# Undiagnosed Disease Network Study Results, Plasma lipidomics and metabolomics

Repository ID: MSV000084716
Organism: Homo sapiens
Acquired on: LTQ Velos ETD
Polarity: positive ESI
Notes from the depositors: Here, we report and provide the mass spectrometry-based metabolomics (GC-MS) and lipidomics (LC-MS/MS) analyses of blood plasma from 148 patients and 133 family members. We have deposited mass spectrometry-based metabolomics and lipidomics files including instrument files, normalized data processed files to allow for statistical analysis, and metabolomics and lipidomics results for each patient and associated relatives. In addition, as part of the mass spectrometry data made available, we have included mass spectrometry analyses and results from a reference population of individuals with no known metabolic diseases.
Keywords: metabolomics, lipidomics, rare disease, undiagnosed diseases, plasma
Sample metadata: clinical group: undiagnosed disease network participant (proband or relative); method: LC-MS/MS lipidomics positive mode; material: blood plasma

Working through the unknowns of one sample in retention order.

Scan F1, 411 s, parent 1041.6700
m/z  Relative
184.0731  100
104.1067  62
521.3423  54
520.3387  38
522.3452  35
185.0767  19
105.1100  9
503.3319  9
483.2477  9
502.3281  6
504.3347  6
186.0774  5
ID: Best ion formula, uncertain: C52H101N2O14P2+. The selected precursor is its M+2 isotope peak. Confidence 0.65.

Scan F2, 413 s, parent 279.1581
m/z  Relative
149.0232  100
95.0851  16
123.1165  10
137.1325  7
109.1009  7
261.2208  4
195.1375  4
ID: C16H23O4+; most likely C16H22O4 as [M+H]+. No structure assigned. Confidence 0.95.
Peak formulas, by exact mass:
- 95.0851: C7H11+ loss of C9H12O4
- 109.1009: C8H13+ loss of C8H10O4
- 123.1165: C9H15+ loss of C7H8O4
- 137.1325: C10H17+ loss of C6H6O4
- 149.0232: C8H5O3+ loss of C8H18O
- 195.1375: C12H19O2+ loss of C4H4O2
Chance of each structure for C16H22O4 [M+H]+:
- 0.30 Dibutyl phthalate, CCCCOC(=O)c1ccccc1C(=O)OCCCC
- 0.07 Diisobutyl phthalate, CC(C)COC(=O)c1ccccc1C(=O)OCC(C)C
- 0.05 MEHP, CCCCC(CC)COC(=O)c1ccccc1C(=O)O
- 0.58 not listed

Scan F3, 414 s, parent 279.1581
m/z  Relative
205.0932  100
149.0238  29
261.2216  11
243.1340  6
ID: Ion formula C16H23O4+; adduct and structure open. Some main peaks are unassigned, so the spectrum may be mixed.

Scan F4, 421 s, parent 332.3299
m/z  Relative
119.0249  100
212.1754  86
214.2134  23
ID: Best ion formula, uncertain: C23H42N+. Some main peaks are unassigned, so the spectrum may be mixed.

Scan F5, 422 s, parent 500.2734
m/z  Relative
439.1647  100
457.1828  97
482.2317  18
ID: Ion formula C23H44NNaO7P+; adduct and structure open. A better scan would help confirm this. Some main peaks are unassigned, so the spectrum may be mixed.

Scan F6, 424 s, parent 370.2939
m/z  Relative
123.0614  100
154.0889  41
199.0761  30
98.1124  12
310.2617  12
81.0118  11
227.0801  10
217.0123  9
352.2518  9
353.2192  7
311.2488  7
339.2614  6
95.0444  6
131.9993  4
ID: Best ion formula, uncertain: C21H40NO4+. A better scan would help confirm this. Some main peaks are unassigned, so the spectrum may be mixed.

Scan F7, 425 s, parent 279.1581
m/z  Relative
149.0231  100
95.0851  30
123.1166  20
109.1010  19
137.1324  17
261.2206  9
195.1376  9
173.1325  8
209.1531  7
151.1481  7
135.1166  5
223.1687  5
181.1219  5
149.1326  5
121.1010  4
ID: C16H23O4+; most likely C16H22O4 as [M+H]+. No structure assigned. Confidence 0.98.
Peak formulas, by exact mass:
- 95.0851: C7H11+ loss of C9H12O4
- 109.1010: C8H13+ loss of C8H10O4
- 121.1010: C9H13+ loss of C7H10O4
- 123.1166: C9H15+ loss of C7H8O4
- 135.1166: C10H15+ loss of C6H8O4
- 137.1324: C10H17+ loss of C6H6O4
- 149.0231: C8H5O3+ loss of C8H18O
- 149.1326: C11H17+ loss of C5H6O4
- 151.1481: C11H19+ loss of C5H4O4
- 173.1325: C13H17+ loss of C3H6O4
- 181.1219: C11H17O2+ loss of C5H6O2
- 195.1376: C12H19O2+ loss of C4H4O2
- 209.1531: C13H21O2+ loss of C3H2O2
- 223.1687: C14H23O2+ loss of C2O2
Chance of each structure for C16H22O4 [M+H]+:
- 0.30 Dibutyl phthalate, CCCCOC(=O)c1ccccc1C(=O)OCCCC
- 0.10 Diisobutyl phthalate, CC(C)COC(=O)c1ccccc1C(=O)OCC(C)C
- 0.04 MEHP, CCCCC(CC)COC(=O)c1ccccc1C(=O)O
- 0.56 not listed

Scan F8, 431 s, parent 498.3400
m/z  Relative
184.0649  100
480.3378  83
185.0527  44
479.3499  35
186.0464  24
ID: Best ion formula, uncertain: C27H48NO7+. A better scan would help confirm this. Some main peaks are unassigned, so the spectrum may be mixed.
